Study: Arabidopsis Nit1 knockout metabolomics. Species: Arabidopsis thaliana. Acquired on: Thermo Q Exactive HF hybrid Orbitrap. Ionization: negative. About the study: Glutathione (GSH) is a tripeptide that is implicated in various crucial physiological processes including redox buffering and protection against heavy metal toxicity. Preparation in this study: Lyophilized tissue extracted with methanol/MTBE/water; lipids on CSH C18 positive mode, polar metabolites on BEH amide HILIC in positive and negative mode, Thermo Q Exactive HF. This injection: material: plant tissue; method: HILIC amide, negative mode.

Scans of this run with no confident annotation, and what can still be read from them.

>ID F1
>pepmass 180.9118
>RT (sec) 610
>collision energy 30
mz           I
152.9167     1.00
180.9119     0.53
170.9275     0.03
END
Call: Likely inorganic or metal-containing ion. Estimated probability 0.80.

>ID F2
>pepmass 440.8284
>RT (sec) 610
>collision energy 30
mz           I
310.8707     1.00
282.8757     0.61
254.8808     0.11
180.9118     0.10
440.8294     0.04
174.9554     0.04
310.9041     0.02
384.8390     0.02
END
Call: Likely inorganic or metal-containing ion. Estimated probability 0.80.

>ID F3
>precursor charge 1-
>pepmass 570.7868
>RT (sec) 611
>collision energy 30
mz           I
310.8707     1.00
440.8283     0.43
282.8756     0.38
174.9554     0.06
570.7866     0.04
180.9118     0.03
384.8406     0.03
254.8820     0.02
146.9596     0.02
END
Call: Likely inorganic or metal-containing ion. Estimated probability 0.80.

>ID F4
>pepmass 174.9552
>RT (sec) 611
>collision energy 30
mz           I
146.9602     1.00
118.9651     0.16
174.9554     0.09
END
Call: Likely inorganic or metal-containing ion. This scan alone may not settle the call. Estimated probability 0.78.

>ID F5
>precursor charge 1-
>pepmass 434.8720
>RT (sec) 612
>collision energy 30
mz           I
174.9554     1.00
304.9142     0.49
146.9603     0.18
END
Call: Likely inorganic or metal-containing ion. Estimated probability 0.80.

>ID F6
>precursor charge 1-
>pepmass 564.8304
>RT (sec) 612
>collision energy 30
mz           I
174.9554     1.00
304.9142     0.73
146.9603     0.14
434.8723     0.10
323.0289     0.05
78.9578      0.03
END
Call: Likely inorganic or metal-containing ion. Estimated probability 0.80.

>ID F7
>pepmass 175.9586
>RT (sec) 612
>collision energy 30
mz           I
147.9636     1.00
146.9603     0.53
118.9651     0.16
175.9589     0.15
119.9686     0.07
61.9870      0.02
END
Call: Likely inorganic or metal-containing ion. Estimated probability 0.80.

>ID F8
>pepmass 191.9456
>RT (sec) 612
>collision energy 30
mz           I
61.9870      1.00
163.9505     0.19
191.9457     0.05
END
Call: Likely inorganic or metal-containing ion. Estimated probability 0.80.

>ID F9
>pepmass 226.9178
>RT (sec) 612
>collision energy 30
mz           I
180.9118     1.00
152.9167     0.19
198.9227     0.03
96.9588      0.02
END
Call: Likely inorganic or metal-containing ion. Estimated probability 0.80.

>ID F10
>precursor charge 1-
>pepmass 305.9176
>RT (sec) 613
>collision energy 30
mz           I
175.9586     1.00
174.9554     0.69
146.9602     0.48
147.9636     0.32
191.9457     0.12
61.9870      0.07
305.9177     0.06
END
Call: Likely inorganic or metal-containing ion. Estimated probability 0.80.

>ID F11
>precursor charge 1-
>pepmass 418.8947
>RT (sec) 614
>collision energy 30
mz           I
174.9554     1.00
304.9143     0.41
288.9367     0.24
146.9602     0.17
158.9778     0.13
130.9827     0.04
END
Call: Likely inorganic or metal-containing ion. Estimated probability 0.80.

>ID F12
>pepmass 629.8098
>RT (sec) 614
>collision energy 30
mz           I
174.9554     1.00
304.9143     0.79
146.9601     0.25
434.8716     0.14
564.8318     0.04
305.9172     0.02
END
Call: Likely inorganic or metal-containing ion. Estimated probability 0.80.

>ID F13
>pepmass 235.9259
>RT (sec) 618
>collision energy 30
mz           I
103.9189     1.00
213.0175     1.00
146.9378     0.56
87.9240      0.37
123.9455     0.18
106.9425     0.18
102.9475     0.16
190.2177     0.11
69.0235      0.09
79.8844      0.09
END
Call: Likely inorganic or metal-containing ion. Estimated probability 0.80.

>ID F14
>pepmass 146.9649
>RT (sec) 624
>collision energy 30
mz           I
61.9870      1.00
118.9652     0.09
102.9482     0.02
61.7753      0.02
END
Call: Likely inorganic or metal-containing ion. This scan alone may not settle the call. Estimated probability 0.78.

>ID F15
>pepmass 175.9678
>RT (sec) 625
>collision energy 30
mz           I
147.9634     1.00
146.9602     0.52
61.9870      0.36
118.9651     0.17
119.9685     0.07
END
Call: Likely inorganic or metal-containing ion. Estimated probability 0.80. The spectrum may be mixed.

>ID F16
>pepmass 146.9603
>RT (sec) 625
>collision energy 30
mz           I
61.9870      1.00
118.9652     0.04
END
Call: Likely inorganic or metal-containing ion. Estimated probability 0.80. The spectrum may be mixed.

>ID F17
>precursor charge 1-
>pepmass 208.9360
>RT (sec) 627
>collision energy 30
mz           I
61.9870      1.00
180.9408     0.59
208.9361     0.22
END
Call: Likely inorganic or metal-containing ion. Estimated probability 0.80.

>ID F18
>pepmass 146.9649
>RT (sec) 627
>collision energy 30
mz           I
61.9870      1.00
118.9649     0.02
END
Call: Likely inorganic or metal-containing ion. This scan alone may not settle the call. Estimated probability 0.77.

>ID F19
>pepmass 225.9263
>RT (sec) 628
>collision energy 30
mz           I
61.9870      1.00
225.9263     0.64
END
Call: Likely inorganic or metal-containing ion. This scan alone may not settle the call. Estimated probability 0.78.

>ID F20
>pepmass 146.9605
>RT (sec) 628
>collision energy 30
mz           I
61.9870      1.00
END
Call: Likely inorganic or metal-containing ion. This scan alone may not settle the call. Estimated probability 0.78. The spectrum may be mixed.

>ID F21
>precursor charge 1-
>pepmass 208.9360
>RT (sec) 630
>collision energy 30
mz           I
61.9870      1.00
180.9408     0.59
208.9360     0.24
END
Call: Likely inorganic or metal-containing ion. Estimated probability 0.80.

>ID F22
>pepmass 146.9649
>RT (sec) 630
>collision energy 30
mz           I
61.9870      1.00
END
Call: Likely inorganic or metal-containing ion. This scan alone may not settle the call. Estimated probability 0.77.

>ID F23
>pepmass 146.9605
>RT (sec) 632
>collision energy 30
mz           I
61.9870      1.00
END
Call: Likely inorganic or metal-containing ion. This scan alone may not settle the call. Estimated probability 0.78. The spectrum may be mixed.

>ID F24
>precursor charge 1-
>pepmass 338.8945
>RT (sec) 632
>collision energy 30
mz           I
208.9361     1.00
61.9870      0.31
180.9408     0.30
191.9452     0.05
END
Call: Likely inorganic or metal-containing ion. Estimated probability 0.80.

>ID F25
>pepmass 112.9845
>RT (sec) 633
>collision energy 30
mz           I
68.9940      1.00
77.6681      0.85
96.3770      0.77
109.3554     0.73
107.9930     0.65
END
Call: Neutral losses: CO2 to 68.9940. Ion formula probably C2F3O2-. This scan alone may not settle the call. Some main peaks are unassigned, so the spectrum may be mixed.

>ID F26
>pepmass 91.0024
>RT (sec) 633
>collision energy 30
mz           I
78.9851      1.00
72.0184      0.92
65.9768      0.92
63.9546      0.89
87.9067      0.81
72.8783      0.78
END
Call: Likely inorganic or metal-containing ion. Estimated probability 0.65.

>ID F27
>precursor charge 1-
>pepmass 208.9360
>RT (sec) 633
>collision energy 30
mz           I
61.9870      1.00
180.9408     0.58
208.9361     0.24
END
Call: Likely inorganic or metal-containing ion. Estimated probability 0.80.

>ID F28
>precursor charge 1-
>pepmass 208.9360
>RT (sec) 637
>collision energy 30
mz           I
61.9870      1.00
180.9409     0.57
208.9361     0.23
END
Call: Likely inorganic or metal-containing ion. Estimated probability 0.80.

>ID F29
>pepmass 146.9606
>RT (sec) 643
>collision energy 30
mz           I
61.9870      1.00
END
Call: Likely inorganic or metal-containing ion. Estimated probability 0.80. The spectrum may be mixed.
